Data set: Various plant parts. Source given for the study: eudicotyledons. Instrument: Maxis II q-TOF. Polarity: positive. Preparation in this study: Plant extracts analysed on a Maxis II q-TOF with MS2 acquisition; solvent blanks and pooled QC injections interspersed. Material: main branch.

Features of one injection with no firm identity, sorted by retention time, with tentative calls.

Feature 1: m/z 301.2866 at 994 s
301.2872 (100, C22H37+ precursor), 137.1321 (90, C10H17+ (C12H20 lost)), 163.1471 (82, C12H19+ (C10H18 lost)), 149.1322 (52, C11H17+ (C11H20 lost)), 95.0858 (48, C7H11+), 177.1634 (40, C13H21+ (C9H16 lost)), 109.1011 (39, C8H13+ (C14H24 lost)), 191.1783 (33, C14H23+ (C8H14 lost)), 123.1172 (29, C9H15+ (C13H22 lost)), 121.1027 (25, C9H13+ (C13H24 lost)), 135.1174 (21, C10H15+ (C12H22 lost)), 151.1480 (18, C11H19+ (C11H18 lost)), 81.0716 (18, C6H9+), 107.0863 (15, C8H11+ (C14H26 lost)), 205.1926 (15, C15H25+ (C7H12 lost)), 217.1932 (14, C16H25+ (C6H12 lost)), 245.2262 (13, C18H29+ (C4H8 lost)), 165.1616 (9, C12H21+ (C10H16 lost)), 164.1506 (9), 203.1799 (9, C15H23+ (C7H14 lost)), 189.1641 (8, C14H21+ (C8H16 lost)), 231.2112 (7, C17H27+ (C5H10 lost)), 192.1817 (7), 83.0866 (7, C6H11+), 219.2089 (7, C16H27+ (C6H10 lost)), 93.0715 (6, C7H9+), 150.1372 (6), 138.1357 (5), 96.0902 (5), 178.1652 (5), 175.1454 (5), 161.1344 (4), 125.1307 (4, C9H17+ (C13H20 lost)), 136.1200 (4), 122.1004 (3), 108.0864 (3)
Interpretation: Ion formula probably C22H37+.

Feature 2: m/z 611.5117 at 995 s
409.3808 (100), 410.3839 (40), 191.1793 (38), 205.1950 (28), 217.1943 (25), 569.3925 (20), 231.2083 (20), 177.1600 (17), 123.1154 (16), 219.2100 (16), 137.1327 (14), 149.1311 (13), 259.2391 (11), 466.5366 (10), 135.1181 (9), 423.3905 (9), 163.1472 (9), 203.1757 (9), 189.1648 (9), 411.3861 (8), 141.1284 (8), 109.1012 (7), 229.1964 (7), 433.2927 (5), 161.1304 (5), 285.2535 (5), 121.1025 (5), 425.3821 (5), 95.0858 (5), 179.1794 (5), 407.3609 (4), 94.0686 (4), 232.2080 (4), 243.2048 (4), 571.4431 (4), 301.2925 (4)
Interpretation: Fragments with one fitting formula: 137.1327 C10H17+, 135.1181 C10H15+. Ranked ion formulas (unconfirmed): C39H67N2O3+, score 0.10. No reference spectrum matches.

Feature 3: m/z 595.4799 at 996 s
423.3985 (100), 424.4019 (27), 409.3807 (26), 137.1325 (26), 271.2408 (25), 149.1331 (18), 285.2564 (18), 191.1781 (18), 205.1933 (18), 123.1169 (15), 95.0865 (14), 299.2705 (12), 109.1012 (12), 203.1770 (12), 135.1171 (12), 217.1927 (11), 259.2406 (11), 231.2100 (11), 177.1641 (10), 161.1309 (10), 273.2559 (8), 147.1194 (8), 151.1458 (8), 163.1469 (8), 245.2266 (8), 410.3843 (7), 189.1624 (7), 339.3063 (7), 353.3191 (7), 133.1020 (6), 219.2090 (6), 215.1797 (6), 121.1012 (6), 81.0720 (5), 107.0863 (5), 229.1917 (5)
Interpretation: Fragments with one fitting formula: 149.1331 C11H17+, 135.1171 C10H15+, 107.0863 C8H11+, 95.0865 C7H11+. Ranked ion formulas (unconfirmed): C33H63N4O5+, score 0.08. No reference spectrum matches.

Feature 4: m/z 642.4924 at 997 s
211.0590 (100, C10H11O5+), 229.0696 (36, C10H13O6+), 253.0686 (18, C12H13O6+), 341.1938 (16, C18H29O6+), 212.0616 (12), 453.3195 (9, C26H45O6+ (C10H23NO2 lost)), 193.0483 (7, C10H9O4+), 325.1981 (7), 213.0728 (7, C10H13O5+), 165.0538 (6, C9H9O3+), 309.1304 (5), 342.1957 (4), 323.1841 (4, C18H27O5+), 383.2061 (4), 230.0709 (4), 455.3372 (3), 149.0593 (3), 409.3830 (3), 235.0568 (3), 343.2102 (2), 454.3195 (2), 231.0833 (2), 439.2670 (2), 241.0706 (2), 147.0440 (2), 327.1405 (2), 195.0654 (2), 137.0600 (2), 254.0736 (1), 607.5622 (1), 191.1844 (1), 207.0642 (1), 163.0757 (1), 268.1154 (1), 565.4528 (1), 71.0906 (1)
Interpretation: Likely formula C36H64O8 ([M+NH4]+, ion C36H68NO8+).

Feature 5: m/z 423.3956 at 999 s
423.3969 (100, C31H51+ precursor), 205.1923 (31, C15H25+), 191.1776 (29, C14H23+), 163.1478 (26, C12H19+), 203.1782 (23, C15H23+), 217.1945 (22, C16H25+), 149.1314 (22, C11H17+), 109.1011 (18, C8H13+), 137.1314 (17, C10H17+), 95.0860 (16, C7H11+), 299.2719 (16, C22H35+ (C9H16 lost)), 177.1632 (16, C13H21+), 135.1163 (14, C10H15+), 123.1171 (13, C9H15+), 231.2105 (13, C17H27+ (C14H24 lost)), 407.3638 (12, C30H47+ (CH4 lost)), 189.1635 (11, C14H21+), 219.2085 (11, C16H27+), 285.2584 (10, C21H33+ (C10H18 lost)), 339.3002 (9, C25H39+ (C6H12 lost)), 271.2411 (9, C20H31+ (C11H20 lost)), 121.1006 (8, C9H13+), 147.1176 (8, C11H15+), 233.2262 (8, C17H29+ (C14H22 lost)), 161.1310 (8, C12H17+), 81.0723 (7), 245.2254 (6, C18H29+ (C13H22 lost)), 133.0995 (6, C10H13+), 151.1470 (5, C11H19+), 193.1955 (5, C14H25+), 97.1018 (5, C7H13+), 192.1821 (5), 273.2569 (5, C20H33+ (C11H18 lost)), 179.1775 (5, C13H23+), 175.1484 (5, C13H19+), 201.1622 (5, C15H21+)
Interpretation: Ion formula probably C31H51+. A better scan would help confirm this.

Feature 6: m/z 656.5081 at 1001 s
225.0764 (100, C11H13O5+), 467.3375 (20, C27H47O6+ (C10H23NO2 lost)), 226.0787 (11), 337.2002 (6, C19H29O5+), 468.3399 (5), 197.0804 (5, C10H13O4+), 179.0692 (4), 355.2104 (3), 207.0645 (2), 151.0751 (2), 338.2025 (1), 227.0805 (1), 243.0848 (1)
Interpretation: Likely formula C37H66O8 ([M+NH4]+, ion C37H70NO8+). A better scan would help confirm this.

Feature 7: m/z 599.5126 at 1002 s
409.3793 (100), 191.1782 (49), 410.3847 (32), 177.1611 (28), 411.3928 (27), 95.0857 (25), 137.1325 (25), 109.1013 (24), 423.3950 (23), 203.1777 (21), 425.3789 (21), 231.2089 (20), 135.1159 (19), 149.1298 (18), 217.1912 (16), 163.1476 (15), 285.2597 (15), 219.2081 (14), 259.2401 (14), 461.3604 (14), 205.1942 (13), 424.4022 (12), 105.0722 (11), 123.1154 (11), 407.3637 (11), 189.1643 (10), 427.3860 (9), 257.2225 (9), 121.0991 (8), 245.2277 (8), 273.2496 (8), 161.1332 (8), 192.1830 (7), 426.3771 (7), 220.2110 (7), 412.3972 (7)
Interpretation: No formula scored well. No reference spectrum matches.

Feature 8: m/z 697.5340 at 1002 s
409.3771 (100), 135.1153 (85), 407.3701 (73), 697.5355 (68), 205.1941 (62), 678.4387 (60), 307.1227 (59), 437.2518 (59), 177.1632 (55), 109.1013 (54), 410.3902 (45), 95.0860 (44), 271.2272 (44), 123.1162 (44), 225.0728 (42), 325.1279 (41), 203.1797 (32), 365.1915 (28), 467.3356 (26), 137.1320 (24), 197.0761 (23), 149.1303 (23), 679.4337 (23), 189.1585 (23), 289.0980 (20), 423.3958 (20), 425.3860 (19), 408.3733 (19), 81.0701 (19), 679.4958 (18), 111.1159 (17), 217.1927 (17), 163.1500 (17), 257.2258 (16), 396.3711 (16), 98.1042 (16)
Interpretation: Fragments with one fitting formula: 111.1159 C8H15+, 95.0860 C7H11+. No formula scored well. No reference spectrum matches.

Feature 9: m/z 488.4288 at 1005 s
135.0287 (100, C4H7O5+), 247.1533 (37, C12H23O5+), 359.2788 (24, C20H39O5+ (C8H19N lost)), 89.0257 (23), 113.1320 (23, C8H17+), 471.4014 (16, C28H55O5+ (NH3 lost)), 409.3804 (11), 201.1491 (9, C11H21O3+), 71.0883 (5), 117.0195 (5, C4H5O4+), 136.0303 (5), 360.2813 (5), 107.0338 (4), 475.4063 (3), 410.3955 (3), 472.4061 (3), 191.1782 (3), 248.1544 (3), 205.1946 (2), 163.1521 (2), 219.2081 (2), 114.1354 (2), 217.1986 (2), 473.4078 (2), 95.0856 (1), 149.1304 (1), 135.1154 (1), 123.1138 (1), 447.3605 (1), 313.2711 (1), 361.2871 (1), 426.3761 (1), 139.1476 (1)
Interpretation: Ion formula C28H58NO5+; adduct and structure open. A better scan would help confirm this.

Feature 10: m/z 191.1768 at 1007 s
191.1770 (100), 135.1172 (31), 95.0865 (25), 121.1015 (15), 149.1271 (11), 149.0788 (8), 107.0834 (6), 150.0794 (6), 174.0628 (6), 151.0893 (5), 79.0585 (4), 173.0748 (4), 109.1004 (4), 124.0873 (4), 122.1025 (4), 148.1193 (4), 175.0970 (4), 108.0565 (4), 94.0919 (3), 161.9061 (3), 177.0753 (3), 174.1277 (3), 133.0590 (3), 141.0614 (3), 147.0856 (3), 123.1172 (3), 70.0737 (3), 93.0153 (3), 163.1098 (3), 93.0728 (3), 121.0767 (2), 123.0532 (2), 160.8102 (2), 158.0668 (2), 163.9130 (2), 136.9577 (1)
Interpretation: No formula scored well. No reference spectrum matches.

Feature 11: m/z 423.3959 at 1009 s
423.3983 (100, C31H51+ precursor), 191.1784 (56, C14H23+), 149.1316 (35, C11H17+), 163.1463 (32, C12H19+), 233.2252 (30, C17H29+ (C14H22 lost)), 109.1015 (23, C8H13+), 177.1620 (21, C13H21+), 205.1937 (21, C15H25+), 123.1166 (20, C9H15+), 299.2710 (20, C22H35+ (C9H16 lost)), 135.1164 (18, C10H15+), 95.0866 (18, C7H11+), 137.1318 (17, C10H17+), 217.1927 (17, C16H25+), 189.1633 (16, C14H21+), 231.2078 (15, C17H27+ (C14H24 lost)), 203.1777 (14, C15H23+), 192.1806 (11), 121.1012 (11, C9H13+), 81.0722 (11), 219.2091 (10, C16H27+), 285.2590 (8, C21H33+ (C10H18 lost)), 175.1467 (8, C13H19+), 273.2589 (7, C20H33+ (C11H18 lost)), 164.1539 (6), 97.1014 (6, C7H13+), 150.1325 (6), 107.0865 (6, C8H11+), 151.1504 (6), 161.1320 (6, C12H17+), 147.1142 (5), 124.1198 (5), 201.1617 (5, C15H21+), 133.1031 (5), 234.2296 (5), 125.1322 (4, C9H17+)
Interpretation: Ion formula probably C31H51+.

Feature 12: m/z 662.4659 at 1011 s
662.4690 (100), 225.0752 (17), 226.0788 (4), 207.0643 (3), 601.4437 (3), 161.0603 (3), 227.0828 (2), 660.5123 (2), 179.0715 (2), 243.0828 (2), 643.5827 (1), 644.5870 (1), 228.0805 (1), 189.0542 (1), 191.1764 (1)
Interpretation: Ranked ion formulas (unconfirmed): C38H64NO8+, score 0.17. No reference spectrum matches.

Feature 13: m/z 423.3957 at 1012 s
423.3968 (100, C31H51+ precursor), 191.1780 (48, C14H23+), 163.1472 (28, C12H19+), 149.1320 (28, C11H17+), 233.2251 (21, C17H29+ (C14H22 lost)), 123.1164 (20, C9H15+), 177.1625 (19, C13H21+), 137.1319 (18, C10H17+), 109.1012 (18, C8H13+), 205.1933 (17, C15H25+), 217.1937 (15, C16H25+), 219.2098 (13, C16H27+), 135.1162 (12, C10H15+), 299.2707 (12, C22H35+ (C9H16 lost)), 95.0867 (12, C7H11+), 203.1774 (12, C15H23+), 231.2092 (9, C17H27+ (C14H24 lost)), 121.1010 (8, C9H13+), 273.2550 (8, C20H33+ (C11H18 lost)), 147.1152 (8, C11H15+), 192.1819 (8), 285.2549 (7, C21H33+ (C10H18 lost)), 189.1622 (7, C14H21+), 107.0847 (6, C8H11+), 245.2230 (6, C18H29+ (C13H22 lost)), 81.0715 (6, C6H9+), 175.1474 (5, C13H19+), 97.1020 (5, C7H13+), 325.2871 (5, C24H37+ (C7H14 lost)), 339.3022 (5, C25H39+ (C6H12 lost)), 341.3163 (5, C25H41+ (C6H10 lost)), 201.1643 (5, C15H21+), 161.1308 (5, C12H17+), 164.1511 (4), 151.1467 (4, C11H19+), 271.2393 (4, C20H31+ (C11H20 lost))
Interpretation: Ion formula probably C31H51+. A better scan would help confirm this.

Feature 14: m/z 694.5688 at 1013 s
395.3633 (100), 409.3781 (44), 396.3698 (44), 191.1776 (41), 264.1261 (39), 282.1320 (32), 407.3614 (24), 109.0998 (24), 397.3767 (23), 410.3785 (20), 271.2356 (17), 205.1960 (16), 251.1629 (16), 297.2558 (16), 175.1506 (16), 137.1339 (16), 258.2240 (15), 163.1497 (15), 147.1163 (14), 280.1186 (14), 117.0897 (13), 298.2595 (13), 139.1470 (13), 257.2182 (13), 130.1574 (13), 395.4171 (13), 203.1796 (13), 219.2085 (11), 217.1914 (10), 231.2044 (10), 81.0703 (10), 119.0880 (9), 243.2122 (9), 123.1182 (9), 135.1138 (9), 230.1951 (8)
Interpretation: Fragments with one fitting formula: 163.1497 C12H19+, 139.1470 C10H19+, 137.1339 C10H17+, 130.1574 C8H20N+, 123.1182 C9H15+, 81.0703 C6H9+. No formula scored well. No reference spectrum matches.

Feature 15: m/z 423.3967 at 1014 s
423.3978 (100, C31H51+ precursor), 191.1785 (44, C14H23+), 163.1471 (30, C12H19+), 149.1320 (26, C11H17+), 233.2252 (21, C17H29+ (C14H22 lost)), 177.1630 (18, C13H21+), 123.1165 (17, C9H15+), 109.1014 (16, C8H13+), 137.1318 (14, C10H17+), 217.1934 (14, C16H25+), 205.1935 (14, C15H25+), 95.0866 (13, C7H11+), 135.1163 (12, C10H15+), 203.1780 (12, C15H23+), 299.2715 (12, C22H35+ (C9H16 lost)), 231.2097 (10, C17H27+ (C14H24 lost)), 189.1626 (9, C14H21+), 219.2096 (9, C16H27+), 192.1817 (8), 121.1012 (7, C9H13+), 285.2554 (7, C21H33+ (C10H18 lost)), 107.0862 (7, C8H11+), 273.2562 (6, C20H33+ (C11H18 lost)), 147.1161 (6, C11H15+), 339.3040 (6, C25H39+ (C6H12 lost)), 97.1023 (5, C7H13+), 161.1312 (5, C12H17+), 81.0715 (5, C6H9+), 245.2245 (4, C18H29+ (C13H22 lost)), 234.2277 (4), 175.1468 (4, C13H19+), 125.1318 (4, C9H17+), 164.1507 (4), 151.1472 (4, C11H19+), 271.2419 (3, C20H31+ (C11H20 lost)), 325.2877 (3, C24H37+ (C7H14 lost))
Interpretation: Ion formula probably C31H51+.

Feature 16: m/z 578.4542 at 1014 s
409.3817 (100, C30H49+ (C8H11NO3 lost)), 410.3854 (32), 229.1936 (23, C17H25+), 205.1936 (14, C15H25+), 203.1781 (12, C15H23+), 191.1779 (12, C14H23+), 137.1310 (9, C10H17+), 217.1939 (8, C16H25+), 189.1635 (8, C14H21+), 177.1633 (7, C13H21+), 109.1008 (6, C8H13+), 179.1795 (5, C13H23+), 149.1311 (4, C11H17+), 123.1164 (4, C9H15+), 411.3884 (4), 231.2080 (4), 163.1475 (3), 95.0855 (3), 219.2102 (3), 230.1992 (3), 121.1002 (2), 257.2252 (2), 423.4020 (2), 259.2404 (2), 135.1155 (2), 271.2401 (2), 285.2552 (2), 225.0747 (2), 81.0724 (2), 245.2244 (2), 193.1937 (2), 192.1817 (2), 107.0847 (1), 151.1474 (1), 204.1781 (1), 206.1979 (1)
Interpretation: Likely formula C38H56O3 ([M+NH4]+, ion C38H60NO3+).
